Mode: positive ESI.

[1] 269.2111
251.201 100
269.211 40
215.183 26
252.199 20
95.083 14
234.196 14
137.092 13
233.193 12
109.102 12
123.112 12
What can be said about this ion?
The ion is C16H29O3+. Observed at 4.4 min.

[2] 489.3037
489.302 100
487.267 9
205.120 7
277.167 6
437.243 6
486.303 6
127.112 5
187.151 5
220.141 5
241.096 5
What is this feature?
Ion formula probably C23H46NaO9+. This ion alone may not settle the call. Observed at 4.6 min.

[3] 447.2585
429.249 100 C23H33N4O4+ (H2O lost)
241.147 79
227.129 74 C13H15N4+
245.138 63 C12H21O5+
411.236 48
259.154 46
445.256 24
430.248 18
95.051 17
107.088 16
Best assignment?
Ion formula probably C23H35N4O5+. This scan alone may not settle the call. Estimated probability 0.73. Observed at 4.4 min.
Ranked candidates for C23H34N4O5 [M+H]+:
CC(C)(C)c1ccnc(NC2COC3C(NC(=O)CC4(CC(=O)O)CCCC4)COC23)n1 (0.24)
other (0.76)

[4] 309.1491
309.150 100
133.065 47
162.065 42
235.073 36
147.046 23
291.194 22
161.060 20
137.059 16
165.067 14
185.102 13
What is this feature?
The ion is C20H21O3+. This scan alone may not settle the call. Observed at 4.6 min.

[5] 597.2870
597.289 100 C28H46NaO12+ (precursor)
423.200 13 C22H31O8+
409.183 8
595.342 7
595.300 4
211.094 3 C9H16NaO4+
227.126 3 C12H19O4+
228.126 3
559.301 3
437.215 2
Which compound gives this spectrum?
Ion formula probably C28H46NaO12+. This scan alone may not settle the call. Estimated probability 0.81. Observed at 4.7 min.
Ranked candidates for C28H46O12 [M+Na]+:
COCC1OC(OCCc2ccc(OC)c(OC)c2)C(OC)C(OC2OC(C)C(OC)C(OC)C2OC)C1OC (0.10)
other (0.90)

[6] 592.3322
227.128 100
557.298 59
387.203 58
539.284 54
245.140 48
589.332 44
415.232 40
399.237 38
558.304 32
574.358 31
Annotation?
Ion formula probably C28H50NO12+. Observed at 4.7 min.

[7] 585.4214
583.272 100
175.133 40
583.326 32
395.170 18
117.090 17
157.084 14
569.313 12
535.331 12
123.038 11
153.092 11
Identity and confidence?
Ion formula probably C29H61O11+. This scan alone may not settle the call. Much of the strong signal is not assigned to this ion. Observed at 4.6 min.

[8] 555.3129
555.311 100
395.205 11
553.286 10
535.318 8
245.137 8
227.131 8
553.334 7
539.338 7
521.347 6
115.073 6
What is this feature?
Ion formula probably C27H48NaO10+. This ion alone may not settle the call. Observed at 4.7 min.

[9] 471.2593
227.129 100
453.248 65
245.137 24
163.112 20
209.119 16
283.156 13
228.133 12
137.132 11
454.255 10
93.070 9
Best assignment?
Ion formula probably C24H39O9+. This scan alone may not settle the call. Observed at 4.6 min.

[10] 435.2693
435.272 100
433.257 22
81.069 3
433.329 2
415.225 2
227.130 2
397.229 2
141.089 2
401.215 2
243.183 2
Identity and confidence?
Ion formula probably C23H40NaO6+. This scan alone may not settle the call. Observed at 4.4 min.

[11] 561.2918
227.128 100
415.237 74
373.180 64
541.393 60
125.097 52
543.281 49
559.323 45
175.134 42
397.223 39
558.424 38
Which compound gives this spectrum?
Neutral losses: H2O to 543.281. Small ions: 125.097 C8H13O+. No formula scored well. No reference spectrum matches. Observed at 4.6 min.

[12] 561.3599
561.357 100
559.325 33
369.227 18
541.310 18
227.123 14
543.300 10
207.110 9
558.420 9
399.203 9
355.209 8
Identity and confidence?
No formula scored well. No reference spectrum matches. Observed at 4.7 min.

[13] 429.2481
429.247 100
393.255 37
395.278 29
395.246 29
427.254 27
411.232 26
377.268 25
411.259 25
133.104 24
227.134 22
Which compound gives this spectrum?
Ion formula probably C22H37O8+. This scan alone may not settle the call. Much of the strong signal is not assigned to this ion. Observed at 4.4 min.

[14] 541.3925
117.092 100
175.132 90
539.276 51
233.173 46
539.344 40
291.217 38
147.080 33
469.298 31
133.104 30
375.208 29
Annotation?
The ion is C27H57O10+. This scan alone may not settle the call. Observed at 4.5 min.

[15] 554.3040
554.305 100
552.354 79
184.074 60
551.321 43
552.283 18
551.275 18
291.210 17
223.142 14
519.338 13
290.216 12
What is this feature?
No formula scored well. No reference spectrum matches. Observed at 4.4 min.

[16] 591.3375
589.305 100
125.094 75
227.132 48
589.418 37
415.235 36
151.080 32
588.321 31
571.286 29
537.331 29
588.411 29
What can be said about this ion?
No formula scored well. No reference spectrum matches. Observed at 4.4 min.

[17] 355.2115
167.107 100 C10H15O2+
107.084 23
189.116 14
337.199 13 C19H29O5+ (H2O lost)
168.111 12
353.232 11
355.211 11 C19H31O6+ (precursor)
149.099 8
338.206 7
125.096 7 C8H13O+
Best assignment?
C19H31O6+; most likely C19H30O6 as [M+H]+. No structure assigned. Estimated probability 0.77. Observed at 4.5 min.

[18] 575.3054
401.217 100 C20H33O8+
557.295 77 C28H45O11+ (H2O lost)
227.127 76 C12H19O4+
213.113 68 C11H17O4+
387.202 62 C19H31O8+
539.289 61
383.206 48 C20H31O7+
558.301 40 C28H46O11+•
402.221 28
369.188 22
Which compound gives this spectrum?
Ion formula probably C28H47O12+. Observed at 4.7 min.

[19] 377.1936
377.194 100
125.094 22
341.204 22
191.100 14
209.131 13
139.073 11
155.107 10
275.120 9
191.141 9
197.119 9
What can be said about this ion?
Ion formula probably C19H30NaO6+. Observed at 4.5 min.

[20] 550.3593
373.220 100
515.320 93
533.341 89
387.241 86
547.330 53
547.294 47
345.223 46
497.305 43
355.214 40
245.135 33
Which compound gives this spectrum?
Ion formula probably C27H52NO10+. This ion alone may not settle the call. Observed at 4.7 min.

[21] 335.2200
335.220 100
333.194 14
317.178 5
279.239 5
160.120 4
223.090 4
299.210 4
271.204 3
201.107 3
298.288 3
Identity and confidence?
Ion formula probably C18H32NaO4+. This scan alone may not settle the call. Observed at 4.7 min.

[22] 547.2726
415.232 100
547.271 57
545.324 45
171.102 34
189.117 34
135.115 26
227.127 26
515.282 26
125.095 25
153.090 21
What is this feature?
Small ions: 171.102 C9H15O3+. No formula scored well. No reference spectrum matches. Observed at 4.5 min.

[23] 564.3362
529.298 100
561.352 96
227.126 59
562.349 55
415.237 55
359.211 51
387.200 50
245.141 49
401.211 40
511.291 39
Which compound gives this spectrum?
Neutral losses: H2O + NH3 to 529.298. No formula scored well. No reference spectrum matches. Observed at 4.6 min.

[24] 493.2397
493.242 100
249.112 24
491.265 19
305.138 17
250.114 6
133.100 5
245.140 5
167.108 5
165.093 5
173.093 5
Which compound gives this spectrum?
No formula scored well. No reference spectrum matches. Observed at 4.5 min.

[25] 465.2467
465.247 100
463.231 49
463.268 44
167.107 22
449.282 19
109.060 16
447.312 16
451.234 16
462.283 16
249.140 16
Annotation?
Small ions: 167.107 C10H15O2+. No formula scored well. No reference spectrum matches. Observed at 4.4 min.

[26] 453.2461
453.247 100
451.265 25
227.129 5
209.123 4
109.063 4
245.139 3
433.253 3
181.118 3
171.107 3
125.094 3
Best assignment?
No formula scored well. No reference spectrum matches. Observed at 4.6 min.

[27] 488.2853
227.126 100
453.248 82 C24H37O8+ (H2O + NH3 lost)
245.139 24 C12H21O5+
163.112 18 C11H15O+
454.246 18
125.092 13
189.114 13 C12H15NO+•
283.154 12 C15H23O5+
209.117 11 C12H17O3+
229.125 10
Best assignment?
Ion formula probably C24H42NO9+. This ion alone may not settle the call. Estimated probability 0.73. Observed at 4.6 min.

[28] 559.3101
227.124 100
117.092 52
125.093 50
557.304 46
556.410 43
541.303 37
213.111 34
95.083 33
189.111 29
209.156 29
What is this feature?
No formula scored well. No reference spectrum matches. Observed at 4.7 min.

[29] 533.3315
515.322 100 C27H47O9+ (H2O lost)
373.222 89 C19H33O7+
387.238 61 C20H35O7+
497.308 42 C27H45O8+ (2 H2O lost)
359.240 42
531.298 38
345.227 35 C18H33O6+
516.328 34
245.137 33 C12H21O5+
355.212 33 C19H31O6+
What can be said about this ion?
C27H49O10+; most likely C27H48O10 as [M+H]+. No structure assigned. Estimated probability 0.80. Observed at 4.7 min.

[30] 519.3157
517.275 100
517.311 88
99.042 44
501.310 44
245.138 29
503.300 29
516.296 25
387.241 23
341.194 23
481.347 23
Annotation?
No formula scored well. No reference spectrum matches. Observed at 4.5 min.

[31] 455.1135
285.020 100 C10H10ClN4O2S+
156.012 77 C6H6NO2S+
282.102 45
130.018 39
455.113 33 C19H24ClN4O5S+ (precursor)
284.101 26
287.016 22 C9H8ClN4O5+
300.112 21
286.023 19
453.251 18
Best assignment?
C19H24ClN4O5S+; most likely C19H23ClN4O5S as [M+H]+. No structure assigned. Estimated probability 0.76. Observed at 4.4 min.
Ranked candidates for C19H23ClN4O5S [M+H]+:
O=C(O)CCCCCCCC(=O)Nc1ccc(S(=O)(=O)Nc2ccc(Cl)nn2)cc1 (in silico) (0.18)
other (0.82)

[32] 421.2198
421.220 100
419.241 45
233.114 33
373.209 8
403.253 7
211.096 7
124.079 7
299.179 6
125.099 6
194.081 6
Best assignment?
Ion formula probably C21H34NaO7+. Observed at 4.4 min.

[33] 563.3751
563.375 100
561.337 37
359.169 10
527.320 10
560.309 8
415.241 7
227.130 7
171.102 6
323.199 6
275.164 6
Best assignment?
Ion formula probably C27H56NaO10+. This ion alone may not settle the call. Observed at 4.5 min.

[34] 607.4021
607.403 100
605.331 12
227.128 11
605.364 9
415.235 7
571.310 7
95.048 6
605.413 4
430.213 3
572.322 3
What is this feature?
Ion formula probably C29H60NaO11+. This ion alone may not settle the call. Observed at 4.5 min.
